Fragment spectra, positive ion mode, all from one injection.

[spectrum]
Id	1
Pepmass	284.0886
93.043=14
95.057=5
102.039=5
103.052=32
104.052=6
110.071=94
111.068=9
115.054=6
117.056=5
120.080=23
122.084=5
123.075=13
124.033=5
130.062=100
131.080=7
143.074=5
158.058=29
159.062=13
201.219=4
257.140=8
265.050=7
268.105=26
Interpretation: Ranked ion formulas (unconfirmed): C11H14N3O6+, score 0.47. Retention 270 s.

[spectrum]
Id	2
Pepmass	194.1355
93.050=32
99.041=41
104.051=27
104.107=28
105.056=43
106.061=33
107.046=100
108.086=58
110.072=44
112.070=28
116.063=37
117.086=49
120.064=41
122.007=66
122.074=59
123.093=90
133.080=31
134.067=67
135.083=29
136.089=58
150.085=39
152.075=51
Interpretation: Fragments with one fitting formula: 120.064 C4H10NO3+. Retention 200 s.

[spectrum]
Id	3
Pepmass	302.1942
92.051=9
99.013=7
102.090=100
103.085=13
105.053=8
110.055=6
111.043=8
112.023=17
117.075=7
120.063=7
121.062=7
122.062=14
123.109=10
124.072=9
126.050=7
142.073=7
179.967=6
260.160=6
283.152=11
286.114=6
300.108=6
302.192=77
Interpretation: Fragments with one fitting formula: 120.063 C4H10NO3+, 105.053 C4H9O3+, 103.085 C4H11N2O+. Retention 260 s.

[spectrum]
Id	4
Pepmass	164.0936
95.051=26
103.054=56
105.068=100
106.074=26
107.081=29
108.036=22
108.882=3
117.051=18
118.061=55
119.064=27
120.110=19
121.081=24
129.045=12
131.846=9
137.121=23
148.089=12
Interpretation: Best ion formula, uncertain: C7H10N5+. This scan alone may not settle the call. Some main peaks are unassigned, so the spectrum may be mixed. Retention 283 s.

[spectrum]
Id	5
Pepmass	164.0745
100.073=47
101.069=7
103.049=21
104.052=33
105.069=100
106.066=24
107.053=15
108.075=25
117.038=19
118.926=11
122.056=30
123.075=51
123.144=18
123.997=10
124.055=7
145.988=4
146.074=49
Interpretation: Precursor loses C2H4O2 to 104.052. Retention 162 s.

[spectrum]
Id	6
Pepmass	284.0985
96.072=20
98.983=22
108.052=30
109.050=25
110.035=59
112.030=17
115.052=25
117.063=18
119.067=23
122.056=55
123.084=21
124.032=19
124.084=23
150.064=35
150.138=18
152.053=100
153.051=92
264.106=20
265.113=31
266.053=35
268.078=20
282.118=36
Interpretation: No annotation. Retention 165 s.

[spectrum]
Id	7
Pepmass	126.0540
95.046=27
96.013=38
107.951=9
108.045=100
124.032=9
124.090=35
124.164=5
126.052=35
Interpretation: C6H8NO2+; most likely C6H7NO2 as [M+H]+. No structure assigned. This scan alone may not settle the call. Confidence 0.82. Retention 122 s.
Fragment ions: 108.045 = C6H6NO+ (H2O lost)

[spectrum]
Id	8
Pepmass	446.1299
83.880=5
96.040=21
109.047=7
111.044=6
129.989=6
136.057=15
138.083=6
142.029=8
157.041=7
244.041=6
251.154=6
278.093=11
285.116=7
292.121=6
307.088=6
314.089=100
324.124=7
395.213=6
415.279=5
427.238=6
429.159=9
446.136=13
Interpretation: Precursor loses C5H8O4 to 314.089. Fragments with one fitting formula: 109.047 C3H9O4+. Retention 229 s.

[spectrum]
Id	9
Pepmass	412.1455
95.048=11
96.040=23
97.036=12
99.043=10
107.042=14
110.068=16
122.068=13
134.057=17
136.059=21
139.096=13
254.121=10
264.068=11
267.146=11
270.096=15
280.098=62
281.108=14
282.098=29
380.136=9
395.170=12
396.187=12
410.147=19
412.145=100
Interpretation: C16H22N5O8+; most likely C16H21N5O8 as [M+H]+. No structure assigned. This scan alone may not settle the call. Confidence 0.88. Retention 121 s.
Fragment ions: 95.048 = C6H7O+; 99.043 = C5H7O2+; 136.059 = C4H10NO4+; 139.096 = C6H11N4+; 264.068 = C9H14NO8+; 267.146 = C12H19N4O3+; 281.108 = C8H17N4O7+; 412.145 = C16H22N5O8+ (precursor)
Candidates for C16H21N5O8 [M+H]+, with the chance of each: 0.13 O=C(O)CCCC(Nc1ncnc2c1ncn2C1OC(CO)C(O)C1O)C(=O)O (in silico); 0.06 CC1(C(=O)[O-])Nc2c3ncn(C4OC(CO)C(O)C4O)c3nc[n+]2C(C)(O)C1O; 0.81 not listed

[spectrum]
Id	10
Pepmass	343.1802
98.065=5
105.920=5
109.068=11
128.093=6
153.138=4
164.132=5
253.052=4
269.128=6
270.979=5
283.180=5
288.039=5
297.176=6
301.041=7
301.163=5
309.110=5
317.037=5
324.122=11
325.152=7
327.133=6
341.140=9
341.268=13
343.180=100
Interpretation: Precursor loses CH2O2 to 297.176. Retention 200 s.

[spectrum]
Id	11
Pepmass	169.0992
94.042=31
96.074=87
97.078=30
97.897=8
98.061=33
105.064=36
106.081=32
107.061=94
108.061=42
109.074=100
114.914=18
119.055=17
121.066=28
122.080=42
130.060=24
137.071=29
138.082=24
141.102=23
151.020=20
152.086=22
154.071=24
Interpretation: Precursor loses CO to 141.102, CH4O to 137.071. Fragments with one fitting formula: 98.061 C5H8NO+. Retention 231 s.

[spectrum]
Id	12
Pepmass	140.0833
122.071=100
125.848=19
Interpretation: Best ion formula, uncertain: C6H10N3O+. This scan alone may not settle the call. Confidence 0.60. Retention 116 s.
Fragment ions: 122.071 = C6H8N3+ (H2O lost)

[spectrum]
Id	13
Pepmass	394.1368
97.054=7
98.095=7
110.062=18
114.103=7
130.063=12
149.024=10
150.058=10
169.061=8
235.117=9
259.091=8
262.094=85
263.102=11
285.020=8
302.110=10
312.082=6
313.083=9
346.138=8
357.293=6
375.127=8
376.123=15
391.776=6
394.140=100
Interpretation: Precursor loses H2O to 376.123, C5H8O4 to 262.094. Fragments with one fitting formula: 98.095 C6H12N+. Ranked ion formulas (unconfirmed): C19H19F3N3O3+, score 0.49; C22H18F2N3O2+, score 0.47. Retention 173 s.

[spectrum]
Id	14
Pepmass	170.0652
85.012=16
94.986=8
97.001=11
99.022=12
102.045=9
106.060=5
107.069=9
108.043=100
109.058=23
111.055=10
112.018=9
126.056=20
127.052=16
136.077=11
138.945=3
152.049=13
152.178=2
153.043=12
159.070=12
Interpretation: Precursor loses H2S to 136.077. Fragments with one fitting formula: 107.069 C4H11O3+. Ranked ion formulas (unconfirmed): C8H12NOS+, score 0.09. Retention 279 s.

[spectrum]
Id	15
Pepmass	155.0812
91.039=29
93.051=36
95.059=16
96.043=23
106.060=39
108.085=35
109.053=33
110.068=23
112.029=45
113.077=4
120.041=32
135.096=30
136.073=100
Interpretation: Best ion formula, uncertain: C7H11N2O2+. This scan alone may not settle the call. Some main peaks are unassigned, so the spectrum may be mixed. Retention 128 s.

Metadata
Sample origin: Bacteria (unidentified marine isolate)
MS platform: micrOTOF-Q II
Method: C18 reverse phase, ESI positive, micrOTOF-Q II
Extract: ethyl acetate
Material: bacterial culture extract
Medium: A1 liquid medium
Insecticidal activity class: C
Project: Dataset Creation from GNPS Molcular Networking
Keywords: Marine, Bacteria
Repository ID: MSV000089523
